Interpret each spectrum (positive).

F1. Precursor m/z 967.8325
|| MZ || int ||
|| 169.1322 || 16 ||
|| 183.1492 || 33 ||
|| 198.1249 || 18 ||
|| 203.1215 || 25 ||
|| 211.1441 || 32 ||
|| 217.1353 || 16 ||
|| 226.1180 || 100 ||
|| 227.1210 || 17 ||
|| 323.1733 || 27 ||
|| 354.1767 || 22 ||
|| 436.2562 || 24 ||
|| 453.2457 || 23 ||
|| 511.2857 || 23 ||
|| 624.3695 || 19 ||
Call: Unknown. It comes off at 309 s.

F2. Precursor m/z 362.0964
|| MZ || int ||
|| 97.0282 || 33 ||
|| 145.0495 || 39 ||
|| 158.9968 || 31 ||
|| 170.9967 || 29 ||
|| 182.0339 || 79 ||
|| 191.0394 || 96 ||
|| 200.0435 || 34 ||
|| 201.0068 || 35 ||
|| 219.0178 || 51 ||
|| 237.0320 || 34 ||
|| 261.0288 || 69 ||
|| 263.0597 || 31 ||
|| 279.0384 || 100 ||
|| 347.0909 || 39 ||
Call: Losses from the precursor: C6H10O5 to 200.0435, C6H12O6 to 182.0339. It comes off at 22 s.

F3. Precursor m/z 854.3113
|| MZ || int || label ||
|| 126.0565 || 9 ||  ||
|| 138.0542 || 22 || C7H8NO2+ ||
|| 163.0596 || 5 || C6H11O5+ ||
|| 166.0866 || 15 || C9H12NO2+ ||
|| 168.0645 || 20 ||  ||
|| 186.0747 || 20 ||  ||
|| 204.0874 || 78 || C8H14NO5+ ||
|| 205.0901 || 9 ||  ||
|| 365.1035 || 19 || C21H17O6+ ||
|| 366.1375 || 27 ||  ||
|| 367.1416 || 10 ||  ||
|| 511.1624 || 100 ||  ||
|| 512.1949 || 23 ||  ||
|| 513.1775 || 6 ||  ||
Call: Ion formula C32H56NO25+; adduct and structure open. Class: Organooxygen compounds. This scan alone may not settle the call. Estimated probability 0.94. It comes off at 30 s.

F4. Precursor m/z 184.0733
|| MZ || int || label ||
|| 86.0943 || 6 ||  ||
|| 91.0564 || 10 ||  ||
|| 95.0474 || 6 ||  ||
|| 98.9843 || 100 || H4O4P+ (loss of C5H11N) ||
|| 104.1069 || 4 || C5H14NO+ (loss of HPO3) ||
|| 107.0498 || 5 ||  ||
|| 116.9969 || 5 ||  ||
|| 119.0505 || 13 ||  ||
|| 120.0483 || 7 ||  ||
|| 123.0481 || 4 ||  ||
|| 125.0000 || 77 || C2H6O4P+ (loss of C3H9N) ||
|| 126.0023 || 6 ||  ||
|| 137.0787 || 6 ||  ||
|| 184.0737 || 18 || C5H15NO4P+ (precursor) ||
Call: Ion formula C5H15NO4P+; adduct and structure open. This scan alone may not settle the call. Estimated probability 0.97. It comes off at 21 s.

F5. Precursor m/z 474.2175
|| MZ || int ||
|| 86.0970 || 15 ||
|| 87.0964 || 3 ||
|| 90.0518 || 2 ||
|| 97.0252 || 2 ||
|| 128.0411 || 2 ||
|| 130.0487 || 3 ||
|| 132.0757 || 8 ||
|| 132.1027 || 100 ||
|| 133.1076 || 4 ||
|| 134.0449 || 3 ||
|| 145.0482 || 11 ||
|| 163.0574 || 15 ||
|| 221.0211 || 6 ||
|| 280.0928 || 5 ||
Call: Low-mass fragments fit 132.1027 C6H14NO2+, 86.0970 C5H12N+. It comes off at 23 s.

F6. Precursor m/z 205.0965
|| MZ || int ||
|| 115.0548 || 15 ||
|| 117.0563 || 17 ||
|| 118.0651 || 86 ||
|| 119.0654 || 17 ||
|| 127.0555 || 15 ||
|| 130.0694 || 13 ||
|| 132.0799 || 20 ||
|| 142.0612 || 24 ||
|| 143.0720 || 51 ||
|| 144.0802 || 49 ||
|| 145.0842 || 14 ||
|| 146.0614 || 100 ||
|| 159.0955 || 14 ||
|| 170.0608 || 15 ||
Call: Ion formula C11H13N2O2+; adduct and structure open. This scan alone may not settle the call. It comes off at 53 s.

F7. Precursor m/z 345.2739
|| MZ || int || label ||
|| 105.0337 || 3 ||  ||
|| 112.9928 || 4 ||  ||
|| 128.0773 || 5 ||  ||
|| 176.9420 || 4 ||  ||
|| 180.9866 || 5 ||  ||
|| 206.0319 || 4 ||  ||
|| 219.0897 || 4 ||  ||
|| 226.2167 || 100 || C14H28NO+ (loss of C4H9NO3) ||
|| 226.2682 || 4 ||  ||
|| 227.2207 || 15 ||  ||
|| 228.2230 || 5 ||  ||
|| 237.0988 || 15 ||  ||
|| 241.0786 || 5 ||  ||
|| 329.2224 || 5 ||  ||
Call: Best ion formula, uncertain: C18H37N2O4+. This scan alone may not settle the call. Estimated probability 0.70. It comes off at 308 s.
Structure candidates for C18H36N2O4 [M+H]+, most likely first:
CCCCCCCCCCCC(=O)NCCN(CCO)CC(=O)O (0.31)
none of these (0.69)

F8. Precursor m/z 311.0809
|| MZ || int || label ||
|| 92.0500 || 11 || C6H6N+ from *c1ccc(N)cc1 ||
|| 108.0448 || 44 || C6H6NO+ ||
|| 127.0510 || 6 || C5H7N2O2+ (loss of C7H8N2O2S) ||
|| 141.0525 || 6 ||  ||
|| 154.0609 || 20 || C6H8N3O2+ from *Nc1cc(OC)nc(OC)n1 ||
|| 155.0673 || 6 ||  ||
|| 156.0121 || 26 || C6H6NO2S+ from *S(=O)(=O)c1ccc(N)cc1 ||
|| 156.0767 || 100 || C6H10N3O2+ from *Nc1cc(OC)nc(OC)n1 ||
|| 157.0796 || 8 ||  ||
|| 173.0583 || 18 || C9H7N3O+• ||
|| 218.0229 || 11 || C6H8N3O4S+ from *S(=O)(=O)Nc1cc(OC)nc(OC)n1 ||
|| 230.0802 || 7 ||  ||
|| 245.1039 || 14 || C12H13N4O2+ (loss of H2O2S) ||
|| 311.0805 || 16 || C12H15N4O4S+ (precursor) ||
Call: Likely Sulfadimethoxine, COc1cc(NS(=O)(=O)c2ccc(N)cc2)nc(OC)n1 (C12H14N4O4S, [M+H]+). Estimated probability 0.78. It comes off at 231 s.
Structure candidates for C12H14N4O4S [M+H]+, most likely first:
Sulfadimethoxine, COc1cc(NS(=O)(=O)c2ccc(N)cc2)nc(OC)n1 (0.78)
sulphamoprine, COc1cc(OC)nc(NS(=O)(=O)c2ccc(N)cc2)n1 (0.09)
Sulfadoxine, COc1ncnc(NS(=O)(=O)c2ccc(N)cc2)c1OC (0.05)
none of these (0.08)

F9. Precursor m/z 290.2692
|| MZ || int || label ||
|| 88.0771 || 11 ||  ||
|| 98.9883 || 10 ||  ||
|| 104.0675 || 7 ||  ||
|| 134.9819 || 7 ||  ||
|| 167.0224 || 9 ||  ||
|| 168.9512 || 12 ||  ||
|| 169.9599 || 8 ||  ||
|| 175.0451 || 9 ||  ||
|| 202.9707 || 8 ||  ||
|| 235.0883 || 7 ||  ||
|| 242.2488 || 100 || C15H32NO+ (loss of CH4O2) ||
|| 243.2513 || 25 ||  ||
|| 272.2635 || 16 ||  ||
|| 290.2732 || 16 ||  ||
Call: Best ion formula, uncertain: C16H36NO3+. Estimated probability 0.76. It comes off at 324 s.

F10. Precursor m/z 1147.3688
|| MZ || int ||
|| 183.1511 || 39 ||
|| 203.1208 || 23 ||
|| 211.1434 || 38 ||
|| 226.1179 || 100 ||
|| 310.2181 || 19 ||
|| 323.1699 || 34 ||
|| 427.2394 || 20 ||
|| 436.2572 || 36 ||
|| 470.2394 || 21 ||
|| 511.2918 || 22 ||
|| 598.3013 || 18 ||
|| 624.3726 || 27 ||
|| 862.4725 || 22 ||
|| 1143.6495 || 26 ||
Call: Not annotated. It comes off at 313 s.

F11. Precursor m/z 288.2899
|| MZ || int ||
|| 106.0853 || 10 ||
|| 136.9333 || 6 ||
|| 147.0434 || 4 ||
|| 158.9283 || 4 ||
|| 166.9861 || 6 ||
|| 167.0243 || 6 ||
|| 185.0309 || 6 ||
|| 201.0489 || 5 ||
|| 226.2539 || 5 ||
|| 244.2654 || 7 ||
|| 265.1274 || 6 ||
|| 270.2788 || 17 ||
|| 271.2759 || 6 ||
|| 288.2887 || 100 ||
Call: Ion formula C17H38NO2+; adduct and structure open. It comes off at 342 s.

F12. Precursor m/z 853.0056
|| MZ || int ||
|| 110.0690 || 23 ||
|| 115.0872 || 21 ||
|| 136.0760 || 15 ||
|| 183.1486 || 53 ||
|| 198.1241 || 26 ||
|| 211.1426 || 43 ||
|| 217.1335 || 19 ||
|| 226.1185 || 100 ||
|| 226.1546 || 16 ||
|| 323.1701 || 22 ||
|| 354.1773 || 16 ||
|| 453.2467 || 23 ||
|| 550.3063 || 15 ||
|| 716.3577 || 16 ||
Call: Low-mass fragments fit 136.0760 C8H10NO+, 115.0872 C5H11N2O+. It comes off at 302 s.

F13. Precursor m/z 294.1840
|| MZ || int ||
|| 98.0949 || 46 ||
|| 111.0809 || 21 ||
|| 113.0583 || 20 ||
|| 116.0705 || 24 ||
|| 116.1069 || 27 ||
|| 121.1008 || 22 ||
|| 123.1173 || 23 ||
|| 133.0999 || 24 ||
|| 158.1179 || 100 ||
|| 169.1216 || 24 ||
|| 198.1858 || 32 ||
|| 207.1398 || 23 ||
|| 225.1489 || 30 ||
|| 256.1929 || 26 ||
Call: Low-mass fragments fit 158.1179 C8H16NO2+, 123.1173 C9H15+, 121.1008 C9H13+, 116.0705 C5H10NO2+, 111.0809 C7H11O+. It comes off at 167 s.

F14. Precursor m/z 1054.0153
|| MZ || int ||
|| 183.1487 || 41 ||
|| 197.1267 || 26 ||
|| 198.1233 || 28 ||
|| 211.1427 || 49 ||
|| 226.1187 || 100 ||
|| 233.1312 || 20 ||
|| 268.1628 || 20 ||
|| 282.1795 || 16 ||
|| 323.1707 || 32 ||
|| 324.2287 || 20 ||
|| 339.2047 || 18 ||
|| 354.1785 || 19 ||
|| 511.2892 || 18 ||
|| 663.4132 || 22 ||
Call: No annotation. It comes off at 320 s.

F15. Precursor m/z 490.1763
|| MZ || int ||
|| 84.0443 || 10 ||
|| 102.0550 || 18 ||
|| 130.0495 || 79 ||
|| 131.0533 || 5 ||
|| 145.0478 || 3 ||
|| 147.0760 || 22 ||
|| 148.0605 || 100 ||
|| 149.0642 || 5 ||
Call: Likely magnesium adduct ion: MgC17H30N4O11+. Estimated probability 0.56. It comes off at 18 s.

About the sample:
Sample origin: Homo sapiens
Acquired on: maXis
Study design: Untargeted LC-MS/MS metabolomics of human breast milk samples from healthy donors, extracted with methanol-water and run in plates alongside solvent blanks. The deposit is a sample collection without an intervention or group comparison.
Sample metadata: extract: methanol-water (4:1); material: breast milk; clinical group: healthy; method: positive ESI, C18 RP-UPLC, maXis Impact, 10 uL injection
Accession: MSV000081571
